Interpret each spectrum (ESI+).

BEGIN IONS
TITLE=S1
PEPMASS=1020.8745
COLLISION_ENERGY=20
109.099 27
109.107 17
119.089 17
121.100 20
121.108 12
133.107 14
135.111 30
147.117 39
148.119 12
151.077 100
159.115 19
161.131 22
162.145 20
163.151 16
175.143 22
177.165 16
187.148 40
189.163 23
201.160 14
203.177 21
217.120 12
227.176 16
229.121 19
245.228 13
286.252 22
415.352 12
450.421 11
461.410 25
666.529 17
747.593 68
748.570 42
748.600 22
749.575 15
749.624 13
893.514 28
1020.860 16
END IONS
Low-mass fragments fit 135.111 C5H15N2O2+. Formula: undetermined. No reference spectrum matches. Retention 580 s.

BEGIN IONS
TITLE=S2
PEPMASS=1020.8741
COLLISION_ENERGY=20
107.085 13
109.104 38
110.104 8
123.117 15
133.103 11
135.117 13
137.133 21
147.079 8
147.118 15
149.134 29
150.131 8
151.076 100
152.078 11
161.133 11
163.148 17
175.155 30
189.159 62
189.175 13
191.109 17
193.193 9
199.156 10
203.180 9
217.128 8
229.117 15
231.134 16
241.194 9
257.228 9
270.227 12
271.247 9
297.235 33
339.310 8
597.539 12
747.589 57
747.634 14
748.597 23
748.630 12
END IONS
Low-mass fragments fit 149.134 C11H17+, 137.133 C10H17+. Formula: undetermined. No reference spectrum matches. Retention 580 s.

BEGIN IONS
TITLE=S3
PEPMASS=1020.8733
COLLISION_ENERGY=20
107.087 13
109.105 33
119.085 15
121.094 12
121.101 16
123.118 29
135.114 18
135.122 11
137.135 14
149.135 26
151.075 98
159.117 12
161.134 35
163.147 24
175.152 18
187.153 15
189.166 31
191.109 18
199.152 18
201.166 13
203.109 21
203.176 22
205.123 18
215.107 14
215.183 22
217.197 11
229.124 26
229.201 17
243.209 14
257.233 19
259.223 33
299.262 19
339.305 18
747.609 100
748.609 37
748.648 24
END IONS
Low-mass fragments fit 159.117 C12H15+, 123.118 C9H15+, 107.087 C8H11+. Formula: undetermined. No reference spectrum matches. Retention 584 s.

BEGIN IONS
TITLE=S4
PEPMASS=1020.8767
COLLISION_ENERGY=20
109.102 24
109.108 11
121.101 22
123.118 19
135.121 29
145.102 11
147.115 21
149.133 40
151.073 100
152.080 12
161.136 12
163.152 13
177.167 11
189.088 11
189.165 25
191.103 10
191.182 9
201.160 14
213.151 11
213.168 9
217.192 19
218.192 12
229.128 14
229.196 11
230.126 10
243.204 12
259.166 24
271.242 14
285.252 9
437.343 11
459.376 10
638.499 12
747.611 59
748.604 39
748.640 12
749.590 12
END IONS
Low-mass fragments fit 149.133 C11H17+, 123.118 C9H15+, 109.102 C8H13+. Formula: undetermined. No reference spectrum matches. Retention 582 s.

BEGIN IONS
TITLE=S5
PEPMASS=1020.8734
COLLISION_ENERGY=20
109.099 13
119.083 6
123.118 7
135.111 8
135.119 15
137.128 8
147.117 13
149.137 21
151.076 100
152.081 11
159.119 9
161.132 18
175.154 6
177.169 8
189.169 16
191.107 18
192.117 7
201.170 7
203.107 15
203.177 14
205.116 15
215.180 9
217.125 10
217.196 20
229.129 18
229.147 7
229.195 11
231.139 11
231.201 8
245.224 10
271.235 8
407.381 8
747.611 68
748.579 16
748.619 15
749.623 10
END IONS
Low-mass fragments fit 135.119 C10H15+, 123.118 C9H15+. Formula: undetermined. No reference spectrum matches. Retention 581 s.

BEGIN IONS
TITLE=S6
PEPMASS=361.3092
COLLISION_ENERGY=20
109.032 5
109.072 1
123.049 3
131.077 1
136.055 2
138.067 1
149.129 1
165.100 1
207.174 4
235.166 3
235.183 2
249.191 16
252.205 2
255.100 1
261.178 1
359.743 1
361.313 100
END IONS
Best ion formula, uncertain: C24H41O2+. Retention 571 s.

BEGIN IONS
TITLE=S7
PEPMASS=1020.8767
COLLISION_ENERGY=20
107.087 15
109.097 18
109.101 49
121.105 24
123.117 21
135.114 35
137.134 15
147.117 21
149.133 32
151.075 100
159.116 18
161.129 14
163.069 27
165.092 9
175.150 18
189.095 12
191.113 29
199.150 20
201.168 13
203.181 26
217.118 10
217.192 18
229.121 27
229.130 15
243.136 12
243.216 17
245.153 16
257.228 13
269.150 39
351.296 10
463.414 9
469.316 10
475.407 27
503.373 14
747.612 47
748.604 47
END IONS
Low-mass fragments fit 137.134 C10H17+, 107.087 C8H11+. Formula: undetermined. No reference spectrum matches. Retention 582 s.

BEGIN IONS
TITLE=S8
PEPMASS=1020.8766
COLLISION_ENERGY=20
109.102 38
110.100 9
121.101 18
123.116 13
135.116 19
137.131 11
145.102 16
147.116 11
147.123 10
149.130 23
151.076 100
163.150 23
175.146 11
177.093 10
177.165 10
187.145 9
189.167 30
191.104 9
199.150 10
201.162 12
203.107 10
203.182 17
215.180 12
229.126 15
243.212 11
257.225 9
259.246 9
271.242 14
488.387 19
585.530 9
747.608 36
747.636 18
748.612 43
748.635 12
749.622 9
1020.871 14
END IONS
Low-mass fragments fit 147.123 C5H15N4O+, 109.102 C8H13+. Formula: undetermined. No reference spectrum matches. Retention 582 s.

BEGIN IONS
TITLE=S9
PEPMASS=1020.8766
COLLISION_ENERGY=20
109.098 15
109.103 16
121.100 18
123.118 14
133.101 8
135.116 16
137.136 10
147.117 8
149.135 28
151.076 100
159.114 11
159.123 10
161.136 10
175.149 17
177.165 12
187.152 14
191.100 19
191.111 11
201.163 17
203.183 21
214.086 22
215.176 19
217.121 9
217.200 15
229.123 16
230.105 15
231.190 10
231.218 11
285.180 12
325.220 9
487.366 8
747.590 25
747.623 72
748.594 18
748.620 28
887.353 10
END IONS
Low-mass fragments fit 123.118 C9H15+. Formula: undetermined. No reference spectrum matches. Retention 582 s.

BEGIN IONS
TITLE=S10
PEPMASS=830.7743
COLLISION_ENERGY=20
107.084 19 C8H11+
107.088 46
109.100 100 C8H13+
111.119 33
119.091 38
121.097 37
123.123 12
133.101 14 C10H13+
135.111 36
137.135 21
147.122 12
149.119 24
149.132 57 C11H17+
151.137 14
161.131 12 C12H17+
161.140 21
164.149 14
173.131 42 C13H17+
175.147 16 C13H19+
177.166 17
178.168 25
186.136 15
189.149 19
189.169 12
191.187 28
203.180 48 C15H23+
215.182 14
217.195 35 C16H25+
271.240 17 C20H31+
327.303 15 C24H39+
361.306 35 C24H41O2+
613.528 71
613.560 65
614.581 26 C41H76NO2+
630.612 13
631.576 29 C45H75O+
END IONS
Best ion formula, uncertain: C57H100NO2+. This scan alone may not settle the call. Estimated probability 0.72. Retention 570 s.

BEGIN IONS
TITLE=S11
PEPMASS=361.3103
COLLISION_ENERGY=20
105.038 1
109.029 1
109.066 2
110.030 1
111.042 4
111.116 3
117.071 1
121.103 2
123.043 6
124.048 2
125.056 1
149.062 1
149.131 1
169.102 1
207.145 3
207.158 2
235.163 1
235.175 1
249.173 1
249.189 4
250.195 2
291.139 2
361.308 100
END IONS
Low-mass fragments fit 121.103 C9H13+, 111.116 C8H15+. Formula: undetermined. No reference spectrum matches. Retention 571 s.

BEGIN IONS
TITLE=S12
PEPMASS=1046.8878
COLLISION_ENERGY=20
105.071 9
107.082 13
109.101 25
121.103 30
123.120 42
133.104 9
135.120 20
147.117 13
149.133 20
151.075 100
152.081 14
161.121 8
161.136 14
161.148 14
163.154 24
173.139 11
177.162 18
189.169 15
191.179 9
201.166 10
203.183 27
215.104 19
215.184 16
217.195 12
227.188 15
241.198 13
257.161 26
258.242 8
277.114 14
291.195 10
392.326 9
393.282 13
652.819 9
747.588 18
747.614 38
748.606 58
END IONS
Low-mass fragments fit 163.154 C6H19N4O+, 121.103 C9H13+. Formula: undetermined. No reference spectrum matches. Retention 583 s.

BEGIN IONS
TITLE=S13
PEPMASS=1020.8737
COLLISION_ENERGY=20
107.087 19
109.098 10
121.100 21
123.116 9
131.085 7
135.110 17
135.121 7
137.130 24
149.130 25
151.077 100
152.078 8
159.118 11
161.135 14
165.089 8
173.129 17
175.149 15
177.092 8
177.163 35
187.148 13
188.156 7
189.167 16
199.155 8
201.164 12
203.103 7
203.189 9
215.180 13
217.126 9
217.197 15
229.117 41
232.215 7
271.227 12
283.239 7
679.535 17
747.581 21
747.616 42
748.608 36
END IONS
Low-mass fragments fit 107.087 C8H11+. Formula: undetermined. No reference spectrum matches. Retention 584 s.

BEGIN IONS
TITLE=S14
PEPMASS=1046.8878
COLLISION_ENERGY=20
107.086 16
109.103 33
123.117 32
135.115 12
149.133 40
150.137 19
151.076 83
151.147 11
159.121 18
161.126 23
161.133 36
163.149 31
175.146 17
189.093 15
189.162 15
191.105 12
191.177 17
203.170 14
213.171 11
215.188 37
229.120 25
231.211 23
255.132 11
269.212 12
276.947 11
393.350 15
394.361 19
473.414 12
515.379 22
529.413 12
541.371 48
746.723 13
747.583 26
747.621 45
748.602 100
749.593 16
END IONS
Low-mass fragments fit 163.149 C12H19+, 149.133 C11H17+, 109.103 C8H13+. Formula: undetermined. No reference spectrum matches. Retention 584 s.

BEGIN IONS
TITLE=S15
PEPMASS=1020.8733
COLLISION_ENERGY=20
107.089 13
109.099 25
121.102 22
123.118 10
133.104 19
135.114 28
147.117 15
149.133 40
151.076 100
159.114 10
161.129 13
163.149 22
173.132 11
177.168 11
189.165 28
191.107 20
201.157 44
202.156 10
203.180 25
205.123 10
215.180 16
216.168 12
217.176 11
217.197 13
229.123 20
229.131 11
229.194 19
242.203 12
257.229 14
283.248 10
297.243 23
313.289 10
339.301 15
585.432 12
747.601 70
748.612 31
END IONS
Low-mass fragments fit 163.149 C12H19+, 123.118 C9H15+, 121.102 C9H13+. Formula: undetermined. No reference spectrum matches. Retention 583 s.

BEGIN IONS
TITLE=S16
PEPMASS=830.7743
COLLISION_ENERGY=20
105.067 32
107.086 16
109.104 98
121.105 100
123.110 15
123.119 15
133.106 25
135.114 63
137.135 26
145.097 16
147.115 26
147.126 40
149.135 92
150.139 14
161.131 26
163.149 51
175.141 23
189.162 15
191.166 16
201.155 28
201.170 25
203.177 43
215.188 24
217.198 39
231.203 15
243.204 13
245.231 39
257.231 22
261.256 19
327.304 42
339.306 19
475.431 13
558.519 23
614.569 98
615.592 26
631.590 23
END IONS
Best ion formula, uncertain: C57H100NO2+. Much of the strong signal is not assigned to this ion. Retention 570 s.

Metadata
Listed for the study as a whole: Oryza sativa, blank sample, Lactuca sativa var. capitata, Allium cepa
Mass spectrometer: Waters Xevo G2 Q-Tof
Run details: tissue: shoot system; organism: Houttuynia cordata
Dataset: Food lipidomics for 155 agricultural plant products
